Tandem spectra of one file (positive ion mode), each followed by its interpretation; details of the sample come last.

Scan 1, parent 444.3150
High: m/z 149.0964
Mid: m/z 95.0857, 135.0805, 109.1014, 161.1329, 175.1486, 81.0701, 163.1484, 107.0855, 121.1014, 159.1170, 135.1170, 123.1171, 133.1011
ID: Tentative formulas, best first: C24H46NO4S+ 0.73. Top candidate: [M+H]+ of C24H45NO4S. Assuming C24H46NO4S+: fragment formulas: 175.1486 C13H19+, 163.1484 C12H19+, 161.1329 C12H17+, 159.1170 C12H15+, 149.0964 C10H13O+, 135.1170 C10H15+, 135.0805 C9H11O+, 133.1011 C10H13+, 123.1171 C9H15+, 121.1014 C9H13+, 109.1014 C8H13+, 107.0855 C8H11+, 95.0857 C7H11+, 81.0701 C6H9+. Observed at 303 s.

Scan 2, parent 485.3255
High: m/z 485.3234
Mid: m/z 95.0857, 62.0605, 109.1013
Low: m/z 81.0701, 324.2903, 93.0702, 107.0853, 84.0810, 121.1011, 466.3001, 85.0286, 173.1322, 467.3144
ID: Tentative formulas, best first: C25H45N2O7+ 0.13. Mass differences fit H2O to 467.3144. Small ions: 173.1322 C13H17+, 121.1011 C9H13+, 109.1013 C8H13+, 107.0853 C8H11+, 95.0857 C7H11+, 93.0702 C7H9+, 85.0286 C4H5O2+, 84.0810 C5H10N+, 81.0701 C6H9+, 62.0605 C2H8NO+. Observed at 304 s.

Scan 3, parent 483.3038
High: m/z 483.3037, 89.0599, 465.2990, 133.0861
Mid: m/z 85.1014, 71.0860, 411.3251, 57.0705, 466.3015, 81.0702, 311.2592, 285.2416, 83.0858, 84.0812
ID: Small ions: 89.0599 C4H9O2+, 85.1014 C6H13+, 84.0812 C5H10N+, 83.0858 C6H11+, 81.0702 C6H9+, 71.0860 C5H11+, 57.0705 C4H9+. Observed at 306 s.

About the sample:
Organism: Mus musculus
Instrument: Q Exactive
Study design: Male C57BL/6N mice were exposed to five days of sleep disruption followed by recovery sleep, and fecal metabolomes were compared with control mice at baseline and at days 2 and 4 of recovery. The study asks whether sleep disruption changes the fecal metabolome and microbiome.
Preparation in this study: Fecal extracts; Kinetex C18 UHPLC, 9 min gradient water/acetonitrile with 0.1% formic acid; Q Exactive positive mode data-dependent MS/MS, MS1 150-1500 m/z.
Material: feces
Method: C18 UHPLC, Q Exactive, positive mode
Strain: C57BL/6N
Study: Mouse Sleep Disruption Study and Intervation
